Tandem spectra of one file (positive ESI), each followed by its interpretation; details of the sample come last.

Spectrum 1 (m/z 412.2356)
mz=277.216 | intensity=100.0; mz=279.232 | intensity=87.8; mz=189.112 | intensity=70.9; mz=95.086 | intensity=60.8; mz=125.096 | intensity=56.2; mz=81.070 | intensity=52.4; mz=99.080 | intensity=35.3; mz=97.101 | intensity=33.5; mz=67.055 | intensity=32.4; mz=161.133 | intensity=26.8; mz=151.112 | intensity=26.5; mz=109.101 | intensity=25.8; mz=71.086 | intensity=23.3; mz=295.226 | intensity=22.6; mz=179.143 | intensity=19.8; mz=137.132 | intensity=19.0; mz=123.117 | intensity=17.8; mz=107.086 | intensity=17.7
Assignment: Ion formula probably C18H38NO7S+. Retention 3.7 min.
Fragment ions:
- 189.112 C9H17O4+
- 179.143 C12H19O+
- 161.133 C12H17+
- 151.112 C10H15O+
- 137.132 C10H17+
- 125.096 C8H13O+
- 123.117 C9H15+
- 109.101 C8H13+
- 107.086 C8H11+
- 99.080 C6H11O+
- 97.101 C7H13+
- 95.086 C7H11+
- 81.070 C6H9+
- 71.086 C5H11+
- 67.055 C5H7+

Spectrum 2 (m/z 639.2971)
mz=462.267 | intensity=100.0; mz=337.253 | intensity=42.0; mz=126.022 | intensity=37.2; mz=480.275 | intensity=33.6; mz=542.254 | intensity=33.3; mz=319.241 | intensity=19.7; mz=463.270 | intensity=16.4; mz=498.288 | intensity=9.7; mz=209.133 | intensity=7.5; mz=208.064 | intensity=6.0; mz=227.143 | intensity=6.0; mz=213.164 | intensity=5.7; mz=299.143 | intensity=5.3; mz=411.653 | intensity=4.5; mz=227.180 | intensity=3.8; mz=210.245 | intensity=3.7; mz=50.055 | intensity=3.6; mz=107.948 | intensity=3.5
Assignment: C28H51N2O10S2+; most likely C28H47NO10S2 as [M+NH4]+. No structure assigned. Retention 3.7 min.
Fragment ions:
- 542.254 C27H42O9S+•
- 498.288 C26H44NO6S+
- 462.267 C26H40NO4S+
- 227.143 C16H19O+
- 213.164 C16H21+
- 208.064 C7H14NO4S+
- 126.022 C2H8NO3S+

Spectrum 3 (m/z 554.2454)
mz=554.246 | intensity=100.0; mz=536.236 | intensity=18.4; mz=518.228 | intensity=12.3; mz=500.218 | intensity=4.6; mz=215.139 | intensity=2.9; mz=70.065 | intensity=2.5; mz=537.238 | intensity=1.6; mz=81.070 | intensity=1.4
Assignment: Mass differences fit H2O to 536.236. By mass alone: 81.070 C6H9+, 70.065 C4H8N+. Retention 3.7 min.

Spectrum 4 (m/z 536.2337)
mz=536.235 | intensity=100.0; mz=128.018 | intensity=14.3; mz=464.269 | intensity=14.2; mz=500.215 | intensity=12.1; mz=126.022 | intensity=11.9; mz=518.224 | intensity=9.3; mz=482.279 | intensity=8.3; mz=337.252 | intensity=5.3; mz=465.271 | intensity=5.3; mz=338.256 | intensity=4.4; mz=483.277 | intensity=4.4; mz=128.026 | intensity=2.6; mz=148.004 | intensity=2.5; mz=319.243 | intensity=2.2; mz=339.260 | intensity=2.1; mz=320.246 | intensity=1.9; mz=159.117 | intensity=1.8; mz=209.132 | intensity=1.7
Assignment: Mass differences fit H2O to 518.224. By mass alone: 159.117 C12H15+. Retention 3.8 min.

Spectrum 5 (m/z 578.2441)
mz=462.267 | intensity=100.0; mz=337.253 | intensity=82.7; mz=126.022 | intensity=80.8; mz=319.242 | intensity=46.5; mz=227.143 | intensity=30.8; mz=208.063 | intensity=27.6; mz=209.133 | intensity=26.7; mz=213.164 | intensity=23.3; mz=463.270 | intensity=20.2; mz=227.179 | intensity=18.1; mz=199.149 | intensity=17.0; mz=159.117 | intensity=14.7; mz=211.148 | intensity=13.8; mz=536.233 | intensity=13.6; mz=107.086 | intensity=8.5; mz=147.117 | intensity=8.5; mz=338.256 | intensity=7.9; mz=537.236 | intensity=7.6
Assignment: [M+H-H2O]+ of C26H45NO10S2; a weak lead is 3-Sulfocholyltaurine, CC(CCC(=O)NCCS(=O)(=O)O)C1CCC2C3C(O)CC4CC(OS(=O)(=O)O)CCC4(C)C3CC(O)C12C or something close to it. Retention 3.8 min.
Possible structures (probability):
- 3-Sulfocholyltaurine, CC(CCC(=O)NCCS(=O)(=O)O)C1CCC2C3C(O)CC4CC(OS(=O)(=O)O)CCC4(C)C3CC(O)C12C as [M+H-H2O]+, p=20%
- CC(CCC(=O)NCCS(=O)(=O)O)C1CCC2C3C(OS(=O)(=O)O)CC4CC(O)CCC4(C)C3CC(O)C12C as [M+H-H2O]+, p=7%
- CC(CCC(=O)NCCS(=O)(=O)O)C1CCC2C3C(O)C=C4CC(OS(=O)(=O)O)CCC4(C)C3CCC12C as [M+H]+, p=6%
- none of these, p=67%
Fragment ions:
- 536.233 C24H42NO8S2+ loss of C2H2O
- 337.253 C24H33O+
- 319.242 C24H31+
- 227.179 C17H23+
- 227.143 C16H19O+
- 213.164 C16H21+
- 211.148 C16H19+
- 209.133 C16H17+
- 208.063 C7H14NO4S+
- 199.149 C15H19+
- 159.117 C12H15+
- 147.117 C11H15+
- 126.022 C2H8NO3S+
- 107.086 C8H11+

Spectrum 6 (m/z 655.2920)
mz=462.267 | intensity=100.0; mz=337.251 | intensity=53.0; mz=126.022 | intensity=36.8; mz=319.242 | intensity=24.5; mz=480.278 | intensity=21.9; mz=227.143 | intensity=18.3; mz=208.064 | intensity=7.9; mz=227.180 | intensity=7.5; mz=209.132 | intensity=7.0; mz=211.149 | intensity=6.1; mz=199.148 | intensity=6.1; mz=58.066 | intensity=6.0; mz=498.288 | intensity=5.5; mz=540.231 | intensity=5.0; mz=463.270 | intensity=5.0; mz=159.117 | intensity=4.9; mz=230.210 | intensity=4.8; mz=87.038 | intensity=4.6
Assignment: C28H51N2O11S2+; most likely C28H47NO11S2 as [M+NH4]+. No structure assigned. Retention 3.8 min.
Fragment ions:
- 540.231 C23H42NO9S2+
- 498.288 C26H44NO6S+
- 480.278 C26H42NO5S+
- 462.267 C26H40NO4S+
- 227.180 C17H23+
- 227.143 C16H19O+
- 208.064 C7H14NO4S+
- 199.148 C15H19+
- 159.117 C12H15+
- 126.022 C2H8NO3S+
- 58.066 C3H8N+

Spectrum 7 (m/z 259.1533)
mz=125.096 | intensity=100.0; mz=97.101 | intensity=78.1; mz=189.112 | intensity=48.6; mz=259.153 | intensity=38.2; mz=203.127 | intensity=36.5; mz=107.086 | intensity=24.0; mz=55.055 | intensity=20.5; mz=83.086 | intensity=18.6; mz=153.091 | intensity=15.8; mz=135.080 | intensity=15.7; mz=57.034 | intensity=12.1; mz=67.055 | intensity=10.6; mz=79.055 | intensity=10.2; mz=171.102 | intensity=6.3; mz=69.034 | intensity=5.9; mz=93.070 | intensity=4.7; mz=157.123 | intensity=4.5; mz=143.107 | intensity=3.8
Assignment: C13H23O5+; most likely C13H22O5 as [M+H]+. No structure assigned. Likely class: Fatty Acyls. Retention 3.9 min.
Possible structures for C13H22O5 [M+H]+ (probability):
- COC(=O)CCCCCCCC(=O)OCC1CO1 (in silico), p=5%
- 9-[(3-methyloxiran-2-yl)methoxy]-9-oxononanoic acid, CC1OC1COC(=O)CCCCCCCC(=O)O, p=4%
- 10-(oxiran-2-ylmethoxy)-10-oxodecanoic acid, O=C(O)CCCCCCCCC(=O)OCC1CO1, p=3%
- none of these, p=88%
Fragment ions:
- 259.153 precursor
- 203.127 C10H19O4+ loss of C3H4O
- 189.112 C9H17O4+ loss of C4H6O
- 171.102 C9H15O3+ loss of C4H8O2
- 157.123 C9H17O2+
- 153.091 C9H13O2+
- 135.080 C9H11O+
- 125.096 C8H13O+
- 107.086 C8H11+
- 97.101 C7H13+
- 93.070 C7H9+
- 83.086 C6H11+
- 79.055 C6H7+
- 69.034 C4H5O+
- 67.055 C5H7+
- 57.034 C3H5O+
- 55.055 C4H7+

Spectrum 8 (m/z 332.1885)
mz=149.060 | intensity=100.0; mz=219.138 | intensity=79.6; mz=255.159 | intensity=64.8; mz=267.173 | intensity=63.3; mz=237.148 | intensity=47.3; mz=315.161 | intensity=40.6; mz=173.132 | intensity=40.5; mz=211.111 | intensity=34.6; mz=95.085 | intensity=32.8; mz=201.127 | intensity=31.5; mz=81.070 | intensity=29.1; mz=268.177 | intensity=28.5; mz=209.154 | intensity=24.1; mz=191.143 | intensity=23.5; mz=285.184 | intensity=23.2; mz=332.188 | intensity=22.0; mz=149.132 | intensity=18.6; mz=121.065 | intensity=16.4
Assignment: Ion formula probably C16H30NO4S+. A better scan would help confirm this. Retention 3.9 min.
Fragment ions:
- 332.188 precursor
- 315.161 C16H27O4S+ loss of NH3
- 255.159 C14H23O4+ loss of C2H7NS
- 237.148 C14H21O3+ loss of C2H9NOS
- 219.138 C14H19O2+
- 209.154 C13H21O2+
- 201.127 C14H17O+
- 191.143 C13H19O+
- 173.132 C13H17+
- 149.132 C11H17+
- 149.060 C9H9O2+
- 121.065 C8H9O+
- 95.085 C7H11+
- 81.070 C6H9+

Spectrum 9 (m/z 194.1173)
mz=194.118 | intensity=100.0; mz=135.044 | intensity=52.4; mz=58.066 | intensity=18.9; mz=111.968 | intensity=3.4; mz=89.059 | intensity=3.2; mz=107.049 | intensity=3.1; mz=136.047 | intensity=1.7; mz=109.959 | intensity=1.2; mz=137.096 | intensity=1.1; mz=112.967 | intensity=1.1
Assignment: Tentatively (4-carboxyphenyl)methyl-trimethylazanium, C[N+](C)(C)Cc1ccc(C(=O)O)cc1 (C11H16NO2, [M]+). Retention 3.9 min.
Possible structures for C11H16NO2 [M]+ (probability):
- (4-carboxyphenyl)methyl-trimethylazanium, C[N+](C)(C)Cc1ccc(C(=O)O)cc1, p=58%
- (3-carboxyphenyl)methyl-trimethylazanium, C[N+](C)(C)Cc1cccc(C(=O)O)c1, p=6%
- none of these, p=36%
Fragment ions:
- 194.118 precursor
- 135.044 C8H7O2+ loss of C3H9N
- 107.049 C7H7O+ loss of C4H9NO
- 58.066 C3H8N+

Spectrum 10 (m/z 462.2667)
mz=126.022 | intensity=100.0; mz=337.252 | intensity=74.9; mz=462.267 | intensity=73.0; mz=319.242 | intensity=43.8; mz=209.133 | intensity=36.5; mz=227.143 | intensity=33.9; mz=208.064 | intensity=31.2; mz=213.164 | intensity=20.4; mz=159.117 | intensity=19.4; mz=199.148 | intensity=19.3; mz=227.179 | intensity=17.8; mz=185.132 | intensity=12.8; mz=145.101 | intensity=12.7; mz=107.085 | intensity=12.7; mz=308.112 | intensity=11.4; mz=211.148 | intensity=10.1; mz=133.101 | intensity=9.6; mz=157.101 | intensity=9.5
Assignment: Ion formula probably C26H40NO4S+. Possibly formed in the source. Retention 3.9 min.
Fragment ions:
- 462.267 precursor
- 337.252 C24H33O+
- 319.242 C24H31+
- 227.179 C17H23+
- 227.143 C16H19O+
- 213.164 C16H21+
- 211.148 C16H19+
- 209.133 C16H17+
- 208.064 C7H14NO4S+
- 199.148 C15H19+
- 185.132 C14H17+
- 159.117 C12H15+
- 157.101 C12H13+
- 145.101 C11H13+
- 133.101 C10H13+
- 126.022 C2H8NO3S+
- 107.085 C8H11+

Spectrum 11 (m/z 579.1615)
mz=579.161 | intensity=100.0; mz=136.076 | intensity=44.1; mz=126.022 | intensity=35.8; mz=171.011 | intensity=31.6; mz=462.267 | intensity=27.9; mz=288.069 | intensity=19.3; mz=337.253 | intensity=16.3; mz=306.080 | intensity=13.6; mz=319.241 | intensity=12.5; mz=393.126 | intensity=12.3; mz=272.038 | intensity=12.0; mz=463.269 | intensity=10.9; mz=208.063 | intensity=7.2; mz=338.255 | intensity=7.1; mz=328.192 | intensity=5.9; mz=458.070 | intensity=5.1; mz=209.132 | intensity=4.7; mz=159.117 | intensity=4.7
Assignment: Ion formula probably C30H31N2O6S2+. Likely class: Benzene and substituted derivatives. Retention 3.9 min.
Possible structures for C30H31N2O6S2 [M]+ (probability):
- CCNc1ccc(C(=C2C=CC(=[N+](CC)Cc3cccc(S(=O)(=O)O)c3)C=C2)c2ccccc2S(=O)(=O)O)cc1, p=30%
- none of these, p=70%
Fragment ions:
- 579.161 precursor
- 458.070 C25H16NO6S+
- 393.126 C22H21N2O3S+
- 328.192 C23H24N2+•
- 306.080 C15H16NO4S+
- 288.069 C15H14NO3S+
- 272.038 C14H10NO3S+
- 171.011 C7H7O3S+
- 159.117 C12H15+
- 136.076 C8H10NO+
- 126.022 C2H8NO3S+

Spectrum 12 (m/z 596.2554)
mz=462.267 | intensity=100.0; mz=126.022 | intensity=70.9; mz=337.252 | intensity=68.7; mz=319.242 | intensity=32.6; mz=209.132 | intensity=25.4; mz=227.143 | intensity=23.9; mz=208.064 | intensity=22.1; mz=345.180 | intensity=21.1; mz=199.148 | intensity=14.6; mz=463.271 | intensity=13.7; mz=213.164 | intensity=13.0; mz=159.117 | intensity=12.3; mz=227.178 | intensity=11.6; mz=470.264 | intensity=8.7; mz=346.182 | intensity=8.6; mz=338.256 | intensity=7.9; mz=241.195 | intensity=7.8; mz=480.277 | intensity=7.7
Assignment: Composition C26H46NO10S2+; not identified further. Retention 3.9 min.
Fragment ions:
- 337.252 C24H33O+
- 319.242 C24H31+
- 241.195 C18H25+
- 227.143 C16H19O+
- 213.164 C16H21+
- 209.132 C16H17+
- 208.064 C7H14NO4S+
- 199.148 C15H19+
- 159.117 C12H15+
- 126.022 C2H8NO3S+

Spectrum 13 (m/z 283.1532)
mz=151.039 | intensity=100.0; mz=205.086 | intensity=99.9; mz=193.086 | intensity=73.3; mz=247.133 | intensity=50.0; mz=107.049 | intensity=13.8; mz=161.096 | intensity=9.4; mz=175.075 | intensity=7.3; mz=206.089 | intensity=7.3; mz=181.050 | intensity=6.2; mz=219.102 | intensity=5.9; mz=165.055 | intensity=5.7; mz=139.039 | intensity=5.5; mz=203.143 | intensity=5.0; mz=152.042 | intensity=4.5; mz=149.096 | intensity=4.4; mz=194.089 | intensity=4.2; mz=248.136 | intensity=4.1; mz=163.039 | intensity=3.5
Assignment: C15H23O5+; most likely C15H22O5 as [M+H]+. No structure assigned. Retention 3.9 min.
Fragment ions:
- 247.133 C15H19O3+ loss of 2 H2O
- 219.102 C13H15O3+ loss of C2H8O2
- 205.086 C12H13O3+ loss of C3H10O2
- 203.143 C14H19O+ loss of CH4O4
- 193.086 C11H13O3+ loss of C4H10O2
- 181.050 C9H9O4+
- 165.055 C9H9O3+
- 161.096 C11H13O+
- 151.039 C8H7O3+
- 149.096 C10H13O+
- 139.039 C7H7O3+
- 107.049 C7H7O+

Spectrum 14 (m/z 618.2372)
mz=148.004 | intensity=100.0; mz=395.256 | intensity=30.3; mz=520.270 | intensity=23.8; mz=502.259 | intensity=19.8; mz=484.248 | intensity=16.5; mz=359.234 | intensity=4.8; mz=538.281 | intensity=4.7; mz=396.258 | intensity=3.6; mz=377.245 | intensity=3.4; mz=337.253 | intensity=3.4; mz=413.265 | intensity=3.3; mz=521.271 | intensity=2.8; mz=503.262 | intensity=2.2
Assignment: [M+Na]+ of C26H45NO10S2; a weak lead is 3-Sulfocholyltaurine, CC(CCC(=O)NCCS(=O)(=O)O)C1CCC2C3C(O)CC4CC(OS(=O)(=O)O)CCC4(C)C3CC(O)C12C or something close to it. Likely class: Steroids and steroid derivatives. Retention 3.9 min.
Possible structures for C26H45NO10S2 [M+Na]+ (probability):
- 3-Sulfocholyltaurine, CC(CCC(=O)NCCS(=O)(=O)O)C1CCC2C3C(O)CC4CC(OS(=O)(=O)O)CCC4(C)C3CC(O)C12C, p=14%
- CC(CCC(=O)NCCS(=O)(=O)O)C1CCC2C3C(OS(=O)(=O)O)CC4CC(O)CCC4(C)C3CC(O)C12C, p=9%
- CC(CCC(=O)NCCS(=O)(=O)O)C1CCC2C3C(OS(=O)(=O)O)C(O)C4CC(O)CCC4(C)C3CCC12C, p=7%
- none of these, p=70%
Fragment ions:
- 538.281 C26H45NNaO7S+ loss of SO3
- 520.270 C26H43NNaO6S+ loss of H2O4S
- 502.259 C25H42O8S+•

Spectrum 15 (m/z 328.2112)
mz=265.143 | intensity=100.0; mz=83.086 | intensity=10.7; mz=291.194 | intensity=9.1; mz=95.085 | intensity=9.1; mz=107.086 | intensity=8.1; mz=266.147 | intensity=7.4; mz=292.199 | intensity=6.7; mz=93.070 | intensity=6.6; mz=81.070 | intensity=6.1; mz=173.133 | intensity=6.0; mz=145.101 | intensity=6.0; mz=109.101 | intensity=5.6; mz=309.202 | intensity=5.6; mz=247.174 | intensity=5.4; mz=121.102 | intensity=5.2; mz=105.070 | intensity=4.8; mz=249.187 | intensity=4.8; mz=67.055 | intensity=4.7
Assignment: Ion formula probably C17H30NO5+. This spectrum alone may not be enough to confirm it. Retention 3.9 min.
Fragment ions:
- 265.143 C15H21O4+ loss of C2H9NO
- 173.133 C13H17+
- 145.101 C11H13+
- 121.102 C9H13+
- 109.101 C8H13+
- 107.086 C8H11+
- 105.070 C8H9+
- 95.085 C7H11+
- 93.070 C7H9+
- 83.086 C6H11+
- 81.070 C6H9+
- 67.055 C5H7+

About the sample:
Organism: Mus musculus
Acquired on: Q Exactive
Preparation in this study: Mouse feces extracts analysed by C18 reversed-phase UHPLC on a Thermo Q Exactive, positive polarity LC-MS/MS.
Medium: high-fat diet
Material: feces
Title: SEED - Fpr1
